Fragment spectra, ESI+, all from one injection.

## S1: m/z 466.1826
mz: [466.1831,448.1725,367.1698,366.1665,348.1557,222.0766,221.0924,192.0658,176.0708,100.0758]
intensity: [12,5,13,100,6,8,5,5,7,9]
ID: Formula candidates: C21H28N3O9+, score 0.72; C22H32N3O4S2+, score 0.21. If right, neutral C21H27N3O9, [M+H]+. Under C21H28N3O9+: peaks explained: 448.1725 C21H26N3O8+, 366.1665 C17H24N3O6+, 348.1557 C17H22N3O5+, 222.0766 C11H12NO4+, 221.0924 C11H13N2O3+, 192.0658 C10H10NO3+, 176.0708 C10H10NO2+, 100.0758 C5H10NO+. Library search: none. Observed at 4.3 min.

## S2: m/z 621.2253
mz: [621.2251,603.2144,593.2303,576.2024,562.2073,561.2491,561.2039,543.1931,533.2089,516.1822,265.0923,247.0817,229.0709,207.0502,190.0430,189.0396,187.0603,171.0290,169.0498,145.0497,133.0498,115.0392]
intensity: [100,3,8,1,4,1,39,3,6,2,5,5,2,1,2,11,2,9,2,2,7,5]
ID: Neutral losses: CO to 593.2303, C2H4O2 to 561.2039. Fragments with one fitting formula: 115.0392 C5H7O3+. Formula candidates: C36H33N2O8+, score 0.10. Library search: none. Observed at 0.6 min.

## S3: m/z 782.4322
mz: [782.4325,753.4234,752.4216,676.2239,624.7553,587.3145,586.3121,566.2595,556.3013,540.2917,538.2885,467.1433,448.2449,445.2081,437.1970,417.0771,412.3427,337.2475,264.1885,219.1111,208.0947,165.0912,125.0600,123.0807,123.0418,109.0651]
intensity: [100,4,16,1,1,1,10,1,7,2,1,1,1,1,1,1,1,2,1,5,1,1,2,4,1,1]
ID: Neutral losses: CH2O to 752.4216. Fragments with one fitting formula: 125.0600 C7H9O2+, 123.0807 C8H11O+, 109.0651 C7H9O+. Formula: undetermined. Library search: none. Observed at 6.6 min.

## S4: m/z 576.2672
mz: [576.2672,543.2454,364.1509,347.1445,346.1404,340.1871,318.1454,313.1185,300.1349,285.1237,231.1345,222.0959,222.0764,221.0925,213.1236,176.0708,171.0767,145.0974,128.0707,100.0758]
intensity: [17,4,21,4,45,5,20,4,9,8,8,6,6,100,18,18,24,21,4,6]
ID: Fragments with one fitting formula: 145.0974 C6H13N2O2+, 100.0758 C5H10NO+. Formula: undetermined. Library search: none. Observed at 4.9 min.

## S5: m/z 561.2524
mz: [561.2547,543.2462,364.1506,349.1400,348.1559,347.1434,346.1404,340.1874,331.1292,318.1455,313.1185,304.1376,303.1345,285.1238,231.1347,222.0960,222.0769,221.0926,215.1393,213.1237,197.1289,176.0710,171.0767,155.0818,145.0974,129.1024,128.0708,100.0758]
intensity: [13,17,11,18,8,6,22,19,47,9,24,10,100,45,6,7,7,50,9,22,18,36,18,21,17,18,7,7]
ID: Fragments with one fitting formula: 145.0974 C6H13N2O2+, 129.1024 C6H13N2O+, 128.0708 C6H10NO2+, 100.0758 C5H10NO+. Formula: undetermined. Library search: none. Observed at 5.1 min.

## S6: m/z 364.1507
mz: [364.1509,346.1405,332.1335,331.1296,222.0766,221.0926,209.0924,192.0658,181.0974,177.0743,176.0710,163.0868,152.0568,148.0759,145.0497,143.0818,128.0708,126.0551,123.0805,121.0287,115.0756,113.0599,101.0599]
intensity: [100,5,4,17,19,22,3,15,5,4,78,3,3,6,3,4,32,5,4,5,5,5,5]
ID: C17H22N3O6+; most likely C17H21N3O6 as [M+H]+. No structure assigned. Confidence 0.81. Observed at 4.5 min.
Peaks:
101.0599 C5H9O2+
113.0599 C6H9O2+
115.0756 C6H11O2+
121.0287 C7H5O2+
123.0805 C8H11O+
126.0551 C6H8NO2+
128.0708 C6H10NO2+
143.0818 C6H11N2O2+
145.0497 C6H9O4+
148.0759 C9H10NO+
176.0710 C10H10NO2+
181.0974 C9H13N2O2+
192.0658 C10H10NO3+
209.0924 C10H13N2O3+
221.0926 C11H13N2O3+
222.0766 C11H12NO4+
346.1405 C17H20N3O5+ loss of H2O
364.1509 C17H22N3O6+ (precursor)

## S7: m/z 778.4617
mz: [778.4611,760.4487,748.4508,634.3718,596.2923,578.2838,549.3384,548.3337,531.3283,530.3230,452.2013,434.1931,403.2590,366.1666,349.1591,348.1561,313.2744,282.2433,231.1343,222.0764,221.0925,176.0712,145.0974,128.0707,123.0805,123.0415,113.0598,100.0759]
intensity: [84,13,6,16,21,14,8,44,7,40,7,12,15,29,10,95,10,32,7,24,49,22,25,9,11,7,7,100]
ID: Neutral losses: H2O to 760.4487. Fragments with one fitting formula: 145.0974 C6H13N2O2+, 128.0707 C6H10NO2+, 123.0805 C8H11O+, 113.0598 C6H9O2+, 100.0759 C5H10NO+. Formula: undetermined. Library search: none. Observed at 7.0 min.

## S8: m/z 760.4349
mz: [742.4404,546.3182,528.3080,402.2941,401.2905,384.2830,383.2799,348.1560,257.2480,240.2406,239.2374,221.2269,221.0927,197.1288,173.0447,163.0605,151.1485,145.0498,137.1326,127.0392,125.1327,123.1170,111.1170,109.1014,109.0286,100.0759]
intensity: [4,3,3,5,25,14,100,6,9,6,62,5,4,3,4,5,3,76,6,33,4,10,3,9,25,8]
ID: Fragments with one fitting formula: 137.1326 C10H17+, 127.0392 C6H7O3+, 123.1170 C9H15+, 109.1014 C8H13+, 109.0286 C6H5O2+, 100.0759 C5H10NO+. Formula: undetermined. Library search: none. Observed at 7.0 min.

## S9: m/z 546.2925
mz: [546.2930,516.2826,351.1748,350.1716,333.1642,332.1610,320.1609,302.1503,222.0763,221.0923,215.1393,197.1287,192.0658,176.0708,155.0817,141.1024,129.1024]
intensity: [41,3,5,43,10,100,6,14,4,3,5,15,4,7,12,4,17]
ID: Fragments with one fitting formula: 155.0817 C7H11N2O2+, 129.1024 C6H13N2O+. Formula candidates: C27H40N5O7+, score 0.08. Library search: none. Observed at 4.0 min.

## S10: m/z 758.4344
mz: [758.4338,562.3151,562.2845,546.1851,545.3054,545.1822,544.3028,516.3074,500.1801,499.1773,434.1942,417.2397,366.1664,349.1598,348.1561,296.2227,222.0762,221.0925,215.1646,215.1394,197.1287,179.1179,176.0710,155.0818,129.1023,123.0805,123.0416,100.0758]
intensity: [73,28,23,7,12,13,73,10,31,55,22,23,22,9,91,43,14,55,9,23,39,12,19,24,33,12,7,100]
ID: Fragments with one fitting formula: 129.1023 C6H13N2O+, 123.0805 C8H11O+, 100.0758 C5H10NO+. Formula candidates: C39H60N5O10+, score 0.10. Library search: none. Observed at 6.9 min.

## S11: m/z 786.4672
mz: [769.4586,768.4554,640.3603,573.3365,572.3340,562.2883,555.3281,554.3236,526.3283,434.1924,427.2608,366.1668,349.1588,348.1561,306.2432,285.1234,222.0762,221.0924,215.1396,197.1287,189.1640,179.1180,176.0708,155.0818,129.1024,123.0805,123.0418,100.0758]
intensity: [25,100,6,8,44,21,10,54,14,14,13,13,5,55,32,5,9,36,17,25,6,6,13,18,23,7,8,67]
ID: Neutral losses: H2O to 768.4554. Fragments with one fitting formula: 129.1024 C6H13N2O+, 123.0805 C8H11O+, 100.0758 C5H10NO+. Formula: undetermined. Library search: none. Observed at 7.3 min.

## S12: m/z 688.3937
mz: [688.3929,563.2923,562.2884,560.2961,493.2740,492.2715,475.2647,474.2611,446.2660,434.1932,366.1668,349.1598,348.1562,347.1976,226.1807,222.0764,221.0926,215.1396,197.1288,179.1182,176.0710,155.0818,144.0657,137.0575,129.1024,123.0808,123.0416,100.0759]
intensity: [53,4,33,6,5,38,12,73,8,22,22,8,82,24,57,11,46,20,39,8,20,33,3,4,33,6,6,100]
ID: Fragments with one fitting formula: 129.1024 C6H13N2O+, 123.0808 C8H11O+, 100.0759 C5H10NO+. Formula: undetermined. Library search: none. Observed at 7.1 min.

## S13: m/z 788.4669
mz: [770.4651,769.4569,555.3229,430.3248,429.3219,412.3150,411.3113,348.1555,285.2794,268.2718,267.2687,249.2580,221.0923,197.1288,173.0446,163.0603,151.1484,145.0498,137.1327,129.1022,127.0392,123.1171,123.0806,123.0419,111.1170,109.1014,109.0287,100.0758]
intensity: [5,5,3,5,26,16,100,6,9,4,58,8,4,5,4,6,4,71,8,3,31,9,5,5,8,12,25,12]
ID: Fragments with one fitting formula: 137.1327 C10H17+, 127.0392 C6H7O3+, 123.1171 C9H15+, 111.1170 C8H15+, 109.1014 C8H13+, 109.0287 C6H5O2+, 100.0758 C5H10NO+. Formula: undetermined. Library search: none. Observed at 7.4 min.

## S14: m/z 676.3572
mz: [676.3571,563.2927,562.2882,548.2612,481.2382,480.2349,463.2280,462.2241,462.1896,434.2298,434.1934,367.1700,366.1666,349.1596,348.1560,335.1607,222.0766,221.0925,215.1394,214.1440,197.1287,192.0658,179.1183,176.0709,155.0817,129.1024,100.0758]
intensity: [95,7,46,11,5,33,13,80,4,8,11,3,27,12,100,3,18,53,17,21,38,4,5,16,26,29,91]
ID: Fragments with one fitting formula: 155.0817 C7H11N2O2+, 129.1024 C6H13N2O+, 100.0758 C5H10NO+. Formula candidates: C38H50N3O8+, score 0.08. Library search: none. Observed at 5.0 min.

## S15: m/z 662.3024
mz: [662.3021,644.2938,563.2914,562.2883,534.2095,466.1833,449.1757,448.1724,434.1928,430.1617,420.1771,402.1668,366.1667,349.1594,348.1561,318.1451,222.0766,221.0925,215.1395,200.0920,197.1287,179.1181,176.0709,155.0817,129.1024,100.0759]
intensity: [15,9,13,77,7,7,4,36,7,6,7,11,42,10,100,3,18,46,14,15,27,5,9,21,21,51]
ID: Fragments with one fitting formula: 155.0817 C7H11N2O2+, 129.1024 C6H13N2O+, 100.0759 C5H10NO+. Formula candidates: C31H44N5O11+, score 0.21. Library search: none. Observed at 4.8 min.

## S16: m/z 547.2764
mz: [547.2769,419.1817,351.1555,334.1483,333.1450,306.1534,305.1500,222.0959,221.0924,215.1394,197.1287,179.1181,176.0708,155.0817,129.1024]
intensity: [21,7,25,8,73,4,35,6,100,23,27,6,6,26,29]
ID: Fragments with one fitting formula: 155.0817 C7H11N2O2+, 129.1024 C6H13N2O+. Formula candidates: C27H39N4O8+, score 0.09. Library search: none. Observed at 4.9 min.

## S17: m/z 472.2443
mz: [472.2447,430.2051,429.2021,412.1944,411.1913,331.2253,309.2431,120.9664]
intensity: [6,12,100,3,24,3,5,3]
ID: A weak lead: LPE 16:2, C21H40NO7P, [M+Na]+. Confidence 0.57. Observed at 6.5 min.
Peaks:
309.2431 C19H33O3+
411.1913 C19H33NaO6P+ loss of C2H7NO
429.2021 C19H35NaO7P+ loss of C2H5N
472.2447 C21H40NNaO7P+ (precursor)

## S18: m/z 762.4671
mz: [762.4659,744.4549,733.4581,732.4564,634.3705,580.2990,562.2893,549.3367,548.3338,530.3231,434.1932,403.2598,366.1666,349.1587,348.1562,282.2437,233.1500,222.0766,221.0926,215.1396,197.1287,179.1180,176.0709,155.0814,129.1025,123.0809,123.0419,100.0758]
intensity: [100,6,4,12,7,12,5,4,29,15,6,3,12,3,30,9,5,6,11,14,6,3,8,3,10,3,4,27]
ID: Neutral losses: H2O to 744.4549, CH2O to 732.4564. Fragments with one fitting formula: 129.1025 C6H13N2O+, 123.0809 C8H11O+, 100.0758 C5H10NO+. Formula: undetermined. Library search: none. Observed at 6.9 min.

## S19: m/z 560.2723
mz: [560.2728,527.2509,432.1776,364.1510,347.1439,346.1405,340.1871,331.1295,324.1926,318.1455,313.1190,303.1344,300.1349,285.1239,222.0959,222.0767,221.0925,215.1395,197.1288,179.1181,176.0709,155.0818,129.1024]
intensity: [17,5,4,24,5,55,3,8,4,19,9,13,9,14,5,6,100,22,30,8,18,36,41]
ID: Fragments with one fitting formula: 129.1024 C6H13N2O+. Formula candidates: C27H38N5O8+, score 0.31. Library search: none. Observed at 5.1 min.

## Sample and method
Source: Streptomyces sp.
Instrument: Q Exactive
Preparation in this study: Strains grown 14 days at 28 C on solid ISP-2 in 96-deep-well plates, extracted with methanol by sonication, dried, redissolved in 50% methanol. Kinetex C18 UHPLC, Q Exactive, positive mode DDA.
Extract: methanol
Medium: ISP-2 agar
Material: culture extract
Method: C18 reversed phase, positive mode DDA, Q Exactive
Time: 14 days
Study: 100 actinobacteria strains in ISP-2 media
